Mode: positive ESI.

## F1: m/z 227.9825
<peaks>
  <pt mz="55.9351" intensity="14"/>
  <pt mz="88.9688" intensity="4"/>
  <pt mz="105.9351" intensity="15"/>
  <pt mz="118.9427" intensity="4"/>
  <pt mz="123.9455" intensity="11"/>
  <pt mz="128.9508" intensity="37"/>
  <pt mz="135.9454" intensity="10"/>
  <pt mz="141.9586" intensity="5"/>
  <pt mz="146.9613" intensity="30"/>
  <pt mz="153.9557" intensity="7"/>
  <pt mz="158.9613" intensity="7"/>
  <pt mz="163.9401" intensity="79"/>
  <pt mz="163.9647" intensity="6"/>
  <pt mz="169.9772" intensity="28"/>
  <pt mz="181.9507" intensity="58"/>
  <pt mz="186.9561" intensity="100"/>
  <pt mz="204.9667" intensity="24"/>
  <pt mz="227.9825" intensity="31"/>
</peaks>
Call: Likely inorganic or metal-containing ion. Elutes at 8.8 min.

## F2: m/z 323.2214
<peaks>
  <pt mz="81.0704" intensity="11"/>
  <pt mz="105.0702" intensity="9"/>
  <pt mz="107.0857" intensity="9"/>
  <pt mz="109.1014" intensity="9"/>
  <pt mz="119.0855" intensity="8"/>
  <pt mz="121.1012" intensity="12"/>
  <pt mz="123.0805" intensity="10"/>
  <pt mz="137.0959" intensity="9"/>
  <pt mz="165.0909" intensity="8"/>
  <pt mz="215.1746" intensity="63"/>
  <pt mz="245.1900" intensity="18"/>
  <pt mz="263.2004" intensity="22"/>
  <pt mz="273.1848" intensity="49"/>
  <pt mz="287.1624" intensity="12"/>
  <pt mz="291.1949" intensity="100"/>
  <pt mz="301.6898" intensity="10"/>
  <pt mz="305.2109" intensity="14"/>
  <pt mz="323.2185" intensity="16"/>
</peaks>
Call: The ion is C19H31O4+. Elutes at 8.8 min.

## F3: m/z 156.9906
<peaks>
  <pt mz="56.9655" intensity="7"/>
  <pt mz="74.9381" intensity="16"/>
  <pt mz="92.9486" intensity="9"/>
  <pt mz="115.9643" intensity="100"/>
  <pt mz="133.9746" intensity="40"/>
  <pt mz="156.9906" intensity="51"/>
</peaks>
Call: Likely inorganic or metal-containing ion. Elutes at 8.8 min.

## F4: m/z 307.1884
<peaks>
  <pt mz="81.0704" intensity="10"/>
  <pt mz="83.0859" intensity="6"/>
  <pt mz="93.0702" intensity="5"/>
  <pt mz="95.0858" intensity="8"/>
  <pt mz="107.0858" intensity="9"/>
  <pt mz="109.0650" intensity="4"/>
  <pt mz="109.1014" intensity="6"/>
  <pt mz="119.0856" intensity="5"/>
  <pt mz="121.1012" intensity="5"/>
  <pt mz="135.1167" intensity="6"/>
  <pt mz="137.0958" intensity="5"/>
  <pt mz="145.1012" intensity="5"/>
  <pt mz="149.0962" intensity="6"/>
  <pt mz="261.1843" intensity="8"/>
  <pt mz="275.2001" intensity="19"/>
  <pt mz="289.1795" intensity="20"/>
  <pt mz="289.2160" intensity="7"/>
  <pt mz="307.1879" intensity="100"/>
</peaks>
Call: Losses from the precursor: H2O to 289.1795, CH2O2 to 261.1843. Fragments with one fitting formula: 145.1012 C11H13+, 135.1167 C10H15+, 121.1012 C9H13+, 109.1014 C8H13+, 109.0650 C7H9O+, 107.0858 C8H11+, 95.0858 C7H11+, 93.0702 C7H9+, 83.0859 C6H11+, 81.0704 C6H9+. Elutes at 8.8 min.

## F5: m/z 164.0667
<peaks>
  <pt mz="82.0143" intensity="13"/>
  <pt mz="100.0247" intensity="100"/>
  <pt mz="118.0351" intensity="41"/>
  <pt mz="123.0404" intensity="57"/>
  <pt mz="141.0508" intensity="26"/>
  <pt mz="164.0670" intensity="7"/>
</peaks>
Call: Probably not a sample metabolite as such: magnesium adduct ion, MgC6H10N3O+. Elutes at 8.8 min.

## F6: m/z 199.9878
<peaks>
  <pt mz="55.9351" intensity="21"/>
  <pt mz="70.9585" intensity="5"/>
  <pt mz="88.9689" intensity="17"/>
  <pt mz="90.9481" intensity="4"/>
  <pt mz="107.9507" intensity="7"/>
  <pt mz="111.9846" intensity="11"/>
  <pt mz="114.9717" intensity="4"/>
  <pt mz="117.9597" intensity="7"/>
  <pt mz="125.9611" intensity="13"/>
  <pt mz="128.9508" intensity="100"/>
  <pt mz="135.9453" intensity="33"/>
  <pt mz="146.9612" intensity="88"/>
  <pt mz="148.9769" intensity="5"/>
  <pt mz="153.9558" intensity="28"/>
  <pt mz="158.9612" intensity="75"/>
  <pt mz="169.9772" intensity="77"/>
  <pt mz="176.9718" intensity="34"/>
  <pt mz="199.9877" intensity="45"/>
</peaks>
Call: Likely inorganic or metal-containing ion. Elutes at 8.8 min.

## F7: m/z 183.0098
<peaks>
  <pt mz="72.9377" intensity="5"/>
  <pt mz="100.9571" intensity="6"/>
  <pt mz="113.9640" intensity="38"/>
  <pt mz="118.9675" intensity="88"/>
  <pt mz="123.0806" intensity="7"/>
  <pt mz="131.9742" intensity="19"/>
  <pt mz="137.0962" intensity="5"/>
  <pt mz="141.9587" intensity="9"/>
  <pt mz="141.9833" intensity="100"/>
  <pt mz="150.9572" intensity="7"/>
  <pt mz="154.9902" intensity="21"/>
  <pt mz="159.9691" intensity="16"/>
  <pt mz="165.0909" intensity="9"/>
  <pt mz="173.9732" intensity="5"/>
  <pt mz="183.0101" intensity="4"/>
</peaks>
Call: Likely inorganic or metal-containing ion. Elutes at 8.8 min.

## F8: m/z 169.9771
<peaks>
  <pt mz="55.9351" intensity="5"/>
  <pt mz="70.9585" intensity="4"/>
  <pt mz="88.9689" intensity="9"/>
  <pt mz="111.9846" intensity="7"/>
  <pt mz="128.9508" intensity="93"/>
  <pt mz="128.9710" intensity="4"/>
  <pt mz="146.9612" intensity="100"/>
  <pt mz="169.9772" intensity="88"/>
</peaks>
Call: Likely inorganic or metal-containing ion. Elutes at 8.8 min.

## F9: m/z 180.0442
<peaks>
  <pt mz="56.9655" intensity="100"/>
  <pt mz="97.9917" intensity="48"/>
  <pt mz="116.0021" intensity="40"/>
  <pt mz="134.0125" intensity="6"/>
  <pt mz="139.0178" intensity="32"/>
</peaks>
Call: Probably not a sample metabolite as such: calcium adduct ion, CaC6H10N3O+. Elutes at 8.8 min.

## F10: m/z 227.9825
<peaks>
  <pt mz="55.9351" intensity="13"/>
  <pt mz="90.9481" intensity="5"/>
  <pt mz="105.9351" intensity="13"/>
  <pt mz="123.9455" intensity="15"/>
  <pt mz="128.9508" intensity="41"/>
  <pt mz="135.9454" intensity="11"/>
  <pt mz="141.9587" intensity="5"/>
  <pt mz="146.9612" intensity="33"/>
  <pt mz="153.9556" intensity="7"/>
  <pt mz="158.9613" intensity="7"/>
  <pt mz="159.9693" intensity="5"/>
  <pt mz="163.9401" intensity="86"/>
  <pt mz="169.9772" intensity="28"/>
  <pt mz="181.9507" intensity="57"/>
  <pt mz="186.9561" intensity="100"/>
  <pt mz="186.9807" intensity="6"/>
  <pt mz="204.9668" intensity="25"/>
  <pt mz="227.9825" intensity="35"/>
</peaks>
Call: Likely inorganic or metal-containing ion. Elutes at 8.8 min.

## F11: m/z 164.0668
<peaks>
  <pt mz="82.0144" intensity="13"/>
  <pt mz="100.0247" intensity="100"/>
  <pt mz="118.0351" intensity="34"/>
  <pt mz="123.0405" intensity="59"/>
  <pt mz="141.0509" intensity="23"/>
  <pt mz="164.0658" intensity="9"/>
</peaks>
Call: Probably not a sample metabolite as such: magnesium adduct ion, MgC6H10N3O+. Elutes at 8.9 min.

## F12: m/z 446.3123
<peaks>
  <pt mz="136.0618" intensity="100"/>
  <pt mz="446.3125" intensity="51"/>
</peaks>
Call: Fragments with one fitting formula: 136.0618 C5H6N5+. Tentative formulas, best first: C24H40N5O3+ (score 0.19, explains 66%). Elutes at 8.9 min.

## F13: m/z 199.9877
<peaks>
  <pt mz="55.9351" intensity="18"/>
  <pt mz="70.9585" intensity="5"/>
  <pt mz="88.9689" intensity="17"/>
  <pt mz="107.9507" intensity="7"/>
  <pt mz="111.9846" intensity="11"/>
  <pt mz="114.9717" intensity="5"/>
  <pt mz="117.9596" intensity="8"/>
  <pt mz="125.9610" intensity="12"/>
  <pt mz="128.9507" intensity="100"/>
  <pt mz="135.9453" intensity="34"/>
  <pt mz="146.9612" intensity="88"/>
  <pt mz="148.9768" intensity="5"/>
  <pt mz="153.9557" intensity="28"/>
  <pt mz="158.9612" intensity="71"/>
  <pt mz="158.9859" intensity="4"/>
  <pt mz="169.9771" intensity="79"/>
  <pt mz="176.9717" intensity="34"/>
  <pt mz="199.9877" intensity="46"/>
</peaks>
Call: Likely inorganic or metal-containing ion. Elutes at 8.9 min.

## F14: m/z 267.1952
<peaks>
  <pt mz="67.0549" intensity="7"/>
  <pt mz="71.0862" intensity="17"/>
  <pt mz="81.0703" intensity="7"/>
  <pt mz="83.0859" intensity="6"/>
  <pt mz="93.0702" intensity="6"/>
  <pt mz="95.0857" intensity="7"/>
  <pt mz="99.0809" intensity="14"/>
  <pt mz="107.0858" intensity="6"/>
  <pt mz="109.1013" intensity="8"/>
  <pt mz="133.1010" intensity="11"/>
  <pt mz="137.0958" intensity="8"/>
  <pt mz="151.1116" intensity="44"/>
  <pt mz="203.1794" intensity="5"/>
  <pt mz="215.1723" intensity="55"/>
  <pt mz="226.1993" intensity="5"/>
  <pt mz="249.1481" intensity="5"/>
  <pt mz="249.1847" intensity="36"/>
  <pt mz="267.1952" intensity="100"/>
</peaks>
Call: The ion is C16H27O3+. Elutes at 8.9 min.
Fragment ions: 67.0549 C5H7+; 71.0862 C5H11+; 81.0703 C6H9+; 83.0859 C6H11+; 93.0702 C7H9+; 95.0857 C7H11+; 99.0809 C6H11O+; 107.0858 C8H11+; 109.1013 C8H13+; 133.1010 C10H13+; 137.0958 C9H13O+; 151.1116 C10H15O+; 203.1794 C15H23+ (loss of CH2O2 + H2O); 249.1847 C16H25O2+ (loss of H2O); 267.1952 C16H27O3+ precursor
Ranked candidates for C16H26O3 [M+H]+: 5-Pentyl-2-furanheptanoic acid, CCCCCc1ccc(CCCCCCC(=O)O)o1 10%; 3,4-Dimethyl-5-propyl-2-furanheptanoic acid, CCCc1oc(CCCCCCC(=O)O)c(C)c1C 3%; something else 87%

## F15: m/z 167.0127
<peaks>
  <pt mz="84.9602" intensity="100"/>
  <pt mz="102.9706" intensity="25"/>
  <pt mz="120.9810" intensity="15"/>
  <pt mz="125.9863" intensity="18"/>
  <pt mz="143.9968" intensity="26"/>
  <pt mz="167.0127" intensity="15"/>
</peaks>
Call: Likely inorganic or metal-containing ion. Elutes at 8.9 min.

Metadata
Organism listed for the study: Synechococcus and Environmental
Mass spectrometer: Q-Exactive HF
Study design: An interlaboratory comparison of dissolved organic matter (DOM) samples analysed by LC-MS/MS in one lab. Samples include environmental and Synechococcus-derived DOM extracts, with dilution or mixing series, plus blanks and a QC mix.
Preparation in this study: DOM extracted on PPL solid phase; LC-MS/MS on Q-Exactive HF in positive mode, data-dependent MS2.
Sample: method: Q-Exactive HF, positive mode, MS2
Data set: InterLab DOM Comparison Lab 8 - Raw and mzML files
